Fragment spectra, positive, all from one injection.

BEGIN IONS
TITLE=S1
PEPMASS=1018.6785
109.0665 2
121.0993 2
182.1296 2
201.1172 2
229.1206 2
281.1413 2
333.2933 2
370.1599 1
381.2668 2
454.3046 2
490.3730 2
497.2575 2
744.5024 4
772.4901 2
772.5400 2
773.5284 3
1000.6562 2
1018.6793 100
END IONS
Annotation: [M+H-H2O]+ of C53H93N7O13; probably Surfactin C, CC(C)CCCCCCCCCC1CC(O)=NC(CCC(=O)O)C(O)=NC(CC(C)C)C(O)=NC(CC(C)C)C(O)=NC(C(C)C)C(O)=NC(CC(=O)O)C(O)=NC(CC(C)C)C(O)=NC(CC(C)C)C(=O)O1 or a near isomer. A better scan would help confirm this. It comes off at 7.5 min.
Fragment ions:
772.4901 C41H66N5O9+
381.2668 C23H33N4O+
229.1206 C11H13N6+
182.1296 C9H16N3O+
Chance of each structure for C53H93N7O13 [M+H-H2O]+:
Surfactin C, CC(C)CCCCCCCCCC1CC(O)=NC(CCC(=O)O)C(O)=NC(CC(C)C)C(O)=NC(CC(C)C)C(O)=NC(C(C)C)C(O)=NC(CC(=O)O)C(O)=NC(CC(C)C)C(O)=NC(CC(C)C)C(=O)O1, p=11%
none of these, p=89%

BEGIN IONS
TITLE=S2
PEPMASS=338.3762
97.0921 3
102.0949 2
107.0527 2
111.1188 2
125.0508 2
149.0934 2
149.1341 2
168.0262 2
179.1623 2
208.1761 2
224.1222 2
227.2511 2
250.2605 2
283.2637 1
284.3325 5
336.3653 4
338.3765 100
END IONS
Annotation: Tentative composition C23H48N+. A better scan would help confirm this. It comes off at 7.5 min.

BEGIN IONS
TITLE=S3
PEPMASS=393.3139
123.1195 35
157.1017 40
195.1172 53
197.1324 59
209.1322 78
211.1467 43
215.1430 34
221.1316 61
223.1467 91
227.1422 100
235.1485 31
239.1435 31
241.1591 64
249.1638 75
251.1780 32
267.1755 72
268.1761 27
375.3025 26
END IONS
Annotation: Tentative composition C28H41O+. It comes off at 7.6 min.
Fragment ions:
267.1755 C19H23O+
249.1638 C19H21+
241.1591 C17H21O+
239.1435 C17H19O+
235.1485 C18H19+
227.1422 C16H19O+
221.1316 C17H17+
215.1430 C15H19O+
209.1322 C16H17+
197.1324 C15H17+
195.1172 C15H15+
157.1017 C12H13+

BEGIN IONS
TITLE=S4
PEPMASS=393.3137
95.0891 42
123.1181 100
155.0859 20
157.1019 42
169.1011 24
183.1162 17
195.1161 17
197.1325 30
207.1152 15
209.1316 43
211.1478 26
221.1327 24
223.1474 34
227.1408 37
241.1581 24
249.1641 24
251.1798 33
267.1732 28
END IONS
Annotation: Tentative composition C28H41O+. It comes off at 7.6 min.
Fragment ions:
251.1798 C19H23+
249.1641 C19H21+
241.1581 C17H21O+
223.1474 C17H19+
221.1327 C17H17+
211.1478 C16H19+
197.1325 C15H17+
195.1161 C15H15+
183.1162 C14H15+
169.1011 C13H13+
157.1019 C12H13+
155.0859 C12H11+

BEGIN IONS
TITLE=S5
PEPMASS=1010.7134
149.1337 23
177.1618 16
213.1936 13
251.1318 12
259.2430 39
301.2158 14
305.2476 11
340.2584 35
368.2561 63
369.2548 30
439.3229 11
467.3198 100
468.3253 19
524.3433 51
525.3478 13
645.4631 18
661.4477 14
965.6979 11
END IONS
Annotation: Losses from the precursor: CH3NO to 965.6979. By mass alone: 149.1337 C11H17+. It comes off at 7.7 min.

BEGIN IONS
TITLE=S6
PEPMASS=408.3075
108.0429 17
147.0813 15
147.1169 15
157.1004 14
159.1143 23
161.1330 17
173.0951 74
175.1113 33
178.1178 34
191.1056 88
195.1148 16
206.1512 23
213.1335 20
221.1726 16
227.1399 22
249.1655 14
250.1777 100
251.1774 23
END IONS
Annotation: Tentative composition C22H43NNaO4+. A better scan would help confirm this. It comes off at 7.7 min.
Fragment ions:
250.1777 C13H25NNaO2+
206.1512 C11H21NNaO+
191.1056 C10H16NaO2+
175.1113 C12H15O+
161.1330 C12H17+
147.1169 C11H15+
147.0813 C10H11O+
108.0429 C4H7NNaO+

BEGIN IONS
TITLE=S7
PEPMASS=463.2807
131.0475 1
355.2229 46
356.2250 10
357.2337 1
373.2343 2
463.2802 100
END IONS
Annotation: Tentative composition C28H40NaO4+. A better scan would help confirm this. It comes off at 7.7 min.

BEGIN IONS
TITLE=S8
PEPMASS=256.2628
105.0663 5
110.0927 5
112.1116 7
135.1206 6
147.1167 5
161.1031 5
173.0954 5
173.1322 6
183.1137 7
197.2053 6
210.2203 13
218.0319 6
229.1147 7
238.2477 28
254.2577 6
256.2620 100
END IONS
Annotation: By mass alone: 112.1116 C7H14N+. It comes off at 7.9 min.

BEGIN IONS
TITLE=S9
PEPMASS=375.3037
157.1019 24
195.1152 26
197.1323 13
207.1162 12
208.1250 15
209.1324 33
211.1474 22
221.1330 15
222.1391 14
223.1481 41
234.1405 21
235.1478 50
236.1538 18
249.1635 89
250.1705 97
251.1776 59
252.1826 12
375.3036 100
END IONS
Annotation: Tentative composition C28H39+. A better scan would help confirm this. It comes off at 7.9 min.
Fragment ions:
375.3036 precursor
249.1635 C19H21+
235.1478 C18H19+
234.1405 C18H18+•
223.1481 C17H19+
221.1330 C17H17+
211.1474 C16H19+
209.1324 C16H17+
208.1250 C16H16+•
207.1162 C16H15+
197.1323 C15H17+
157.1019 C12H13+

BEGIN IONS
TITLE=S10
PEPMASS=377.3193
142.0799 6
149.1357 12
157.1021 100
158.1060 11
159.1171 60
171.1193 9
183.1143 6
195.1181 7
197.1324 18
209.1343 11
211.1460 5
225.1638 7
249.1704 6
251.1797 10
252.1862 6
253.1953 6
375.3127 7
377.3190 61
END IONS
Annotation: Tentative composition C28H41+. It comes off at 8.1 min.
Fragment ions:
253.1953 C19H25+
251.1797 C19H23+
225.1638 C17H21+
197.1324 C15H17+
195.1181 C15H15+
159.1171 C12H15+
157.1021 C12H13+

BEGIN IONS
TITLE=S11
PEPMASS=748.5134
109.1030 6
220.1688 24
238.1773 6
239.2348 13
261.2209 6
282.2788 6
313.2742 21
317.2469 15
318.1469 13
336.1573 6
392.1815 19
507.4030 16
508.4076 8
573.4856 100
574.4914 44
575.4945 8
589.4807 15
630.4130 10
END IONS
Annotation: Ion C39H75NO10P+, likely [M+H]+ of C39H74NO10P; structure open. Likely class: Glycerophospholipids. It comes off at 8.1 min.
Fragment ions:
630.4130 C33H61NO8P+
589.4807 C37H65O5+
573.4856 C37H65O4+
507.4030 C31H55O5+
336.1573 C14H27NO6P+
318.1469 C14H25NO5P+
317.2469 C21H33O2+
313.2742 C19H37O3+
282.2788 C18H36NO+
261.2209 C18H29O+
220.1688 C14H22NO+

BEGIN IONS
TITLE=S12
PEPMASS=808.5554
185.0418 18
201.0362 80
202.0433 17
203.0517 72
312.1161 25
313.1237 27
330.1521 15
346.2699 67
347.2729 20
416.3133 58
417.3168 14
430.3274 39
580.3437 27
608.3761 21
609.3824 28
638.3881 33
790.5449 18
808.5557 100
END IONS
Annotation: Tentatively the lipid HexCer 37:3;O5 (C43H79NO11, [M+Na]+). It comes off at 8.2 min.
Fragment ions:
808.5557 precursor
790.5449 C43H77NNaO10+ (loss of H2O)
638.3881 C32H57NNaO10+
609.3824 C31H56NNaO9+•
608.3761 C31H55NNaO9+
580.3437 C29H51NNaO9+
416.3133 C24H43NNaO3+
330.1521 C13H25NNaO7+
313.1237 C22H17O2+
312.1161 C22H16O2+•
201.0362 C6H10NaO6+
185.0418 C6H10NaO5+

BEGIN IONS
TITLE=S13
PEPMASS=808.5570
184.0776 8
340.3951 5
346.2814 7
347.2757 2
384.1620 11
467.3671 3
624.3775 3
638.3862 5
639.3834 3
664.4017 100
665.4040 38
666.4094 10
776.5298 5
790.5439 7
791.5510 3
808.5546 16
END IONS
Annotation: Tentatively the lipid HexCer 37:3;O5 (C43H79NO11, [M+Na]+). A better scan would help confirm this. It comes off at 8.3 min.
Fragment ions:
808.5546 precursor
790.5439 C43H77NNaO10+ (loss of H2O)
776.5298 C42H75NNaO10+ (loss of CH4O)
664.4017 C34H59NNaO10+
638.3862 C32H57NNaO10+
340.3951 C23H50N+

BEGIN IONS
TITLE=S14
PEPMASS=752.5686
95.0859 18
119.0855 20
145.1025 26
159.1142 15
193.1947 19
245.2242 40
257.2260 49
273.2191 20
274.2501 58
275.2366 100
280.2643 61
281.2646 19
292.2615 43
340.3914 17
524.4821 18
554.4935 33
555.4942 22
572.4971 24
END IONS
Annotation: Probably HexCer 37:4;O3, C43H77NO9, as [M+H]+. It comes off at 8.3 min.
Fragment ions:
572.4971 C41H64O+•
555.4942 C41H63+
554.4935 C37H64NO2+
524.4821 C36H62NO+
280.2643 C18H34NO+
275.2366 C19H31O+
257.2260 C19H29+
193.1947 C14H25+
119.0855 C9H11+
95.0859 C7H11+

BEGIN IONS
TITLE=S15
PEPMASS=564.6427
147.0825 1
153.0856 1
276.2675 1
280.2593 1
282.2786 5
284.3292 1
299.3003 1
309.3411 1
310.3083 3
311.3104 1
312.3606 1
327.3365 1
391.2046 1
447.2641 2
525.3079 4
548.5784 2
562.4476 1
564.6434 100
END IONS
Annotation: Tentative composition C39H82N+. It comes off at 8.7 min.

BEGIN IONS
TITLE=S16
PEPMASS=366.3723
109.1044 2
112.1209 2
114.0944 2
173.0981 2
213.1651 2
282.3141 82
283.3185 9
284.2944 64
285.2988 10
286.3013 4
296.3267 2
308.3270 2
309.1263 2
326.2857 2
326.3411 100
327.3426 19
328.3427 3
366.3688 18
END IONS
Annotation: Tentatively the lipid FA 24:1 amide (C24H47NO, [M+H]+). A better scan would help confirm this. It comes off at 8.8 min.
Fragment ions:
326.3411 C21H44NO+ (loss of C3H4)
284.2944 C18H38NO+ (loss of C6H10)

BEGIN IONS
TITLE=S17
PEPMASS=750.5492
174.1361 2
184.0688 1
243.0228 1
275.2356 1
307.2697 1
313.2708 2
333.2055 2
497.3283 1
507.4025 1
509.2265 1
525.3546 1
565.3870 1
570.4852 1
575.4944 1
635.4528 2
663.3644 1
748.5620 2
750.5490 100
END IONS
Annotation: The ion is C41H77NNaO9+. A better scan would help confirm this. It comes off at 8.8 min.

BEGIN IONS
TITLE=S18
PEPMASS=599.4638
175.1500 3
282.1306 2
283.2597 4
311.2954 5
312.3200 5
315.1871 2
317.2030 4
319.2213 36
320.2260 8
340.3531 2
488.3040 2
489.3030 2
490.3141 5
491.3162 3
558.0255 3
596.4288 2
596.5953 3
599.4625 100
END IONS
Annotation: Tentative composition C36H64NaO5+. A better scan would help confirm this. It comes off at 8.8 min.

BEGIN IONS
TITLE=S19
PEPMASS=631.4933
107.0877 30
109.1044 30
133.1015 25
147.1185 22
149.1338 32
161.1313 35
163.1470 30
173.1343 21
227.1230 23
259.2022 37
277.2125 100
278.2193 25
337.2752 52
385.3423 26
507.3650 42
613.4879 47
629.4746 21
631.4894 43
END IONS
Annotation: The ion is C39H67O6+. A better scan would help confirm this. It comes off at 8.9 min.

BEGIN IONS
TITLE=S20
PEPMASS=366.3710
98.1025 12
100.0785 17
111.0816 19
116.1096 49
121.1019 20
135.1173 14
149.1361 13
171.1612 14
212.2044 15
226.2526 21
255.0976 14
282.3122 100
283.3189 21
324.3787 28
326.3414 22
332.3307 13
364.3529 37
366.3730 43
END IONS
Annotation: The ion is C24H48NO+. A better scan would help confirm this. Some main peaks are unassigned, so the spectrum may be mixed. It comes off at 8.9 min.

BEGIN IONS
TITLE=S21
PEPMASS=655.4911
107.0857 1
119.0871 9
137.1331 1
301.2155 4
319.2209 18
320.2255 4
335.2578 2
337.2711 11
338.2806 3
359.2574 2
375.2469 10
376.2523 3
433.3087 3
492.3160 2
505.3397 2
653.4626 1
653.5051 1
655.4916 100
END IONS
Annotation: Tentative composition C39H68NaO6+. A better scan would help confirm this. It comes off at 9.0 min.

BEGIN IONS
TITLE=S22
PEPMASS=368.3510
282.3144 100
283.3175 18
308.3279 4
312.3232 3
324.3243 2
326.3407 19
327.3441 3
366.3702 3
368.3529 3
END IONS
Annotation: Tentative composition C23H46NO2+. A better scan would help confirm this. It comes off at 9.0 min.

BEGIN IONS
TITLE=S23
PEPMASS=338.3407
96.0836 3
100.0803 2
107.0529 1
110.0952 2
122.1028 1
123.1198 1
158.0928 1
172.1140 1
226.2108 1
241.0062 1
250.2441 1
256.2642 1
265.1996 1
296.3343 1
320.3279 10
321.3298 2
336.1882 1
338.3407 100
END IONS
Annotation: The ion is C22H44NO+. A better scan would help confirm this. It comes off at 9.1 min.

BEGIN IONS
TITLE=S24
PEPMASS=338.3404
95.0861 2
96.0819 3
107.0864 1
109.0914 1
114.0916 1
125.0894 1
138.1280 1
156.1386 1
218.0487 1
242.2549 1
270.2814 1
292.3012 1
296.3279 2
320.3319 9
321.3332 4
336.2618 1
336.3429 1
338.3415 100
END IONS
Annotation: Tentative composition C22H44NO+. It comes off at 9.1 min.
Fragment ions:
338.3415 precursor
320.3319 C22H42N+ (loss of H2O)
292.3012 C20H38N+ (loss of C2H6O)
156.1386 C9H18NO+
138.1280 C9H16N+
114.0916 C6H12NO+
107.0864 C8H11+
96.0819 C6H10N+
95.0861 C7H11+
Chance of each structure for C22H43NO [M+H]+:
(NZ)-N-(2-hexadecylcyclohexylidene)hydroxylamine, CCCCCCCCCCCCCCCCC1CCCCC1=NO, p=14%
3-decylidene-2-(hexylamino)cyclohexan-1-ol, CCCCCCCCCC=C1CCCC(O)C1NCCCCCC, p=5%
none of these, p=81%

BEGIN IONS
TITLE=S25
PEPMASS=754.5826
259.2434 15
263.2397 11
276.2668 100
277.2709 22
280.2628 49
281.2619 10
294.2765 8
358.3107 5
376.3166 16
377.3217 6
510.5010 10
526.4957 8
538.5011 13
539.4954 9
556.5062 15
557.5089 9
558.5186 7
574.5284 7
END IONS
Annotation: Tentative composition C43H80NO9+. This ion alone may not settle the call. It comes off at 9.1 min.

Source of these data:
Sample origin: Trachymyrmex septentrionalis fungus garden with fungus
Mass spectrometer: maXis
This injection: extract: dichloromethane-methanol 2:1; method: C18 reverse phase, ESI positive, maXis Q-TOF; strain: JKS1884; material: fungus garden
Dataset: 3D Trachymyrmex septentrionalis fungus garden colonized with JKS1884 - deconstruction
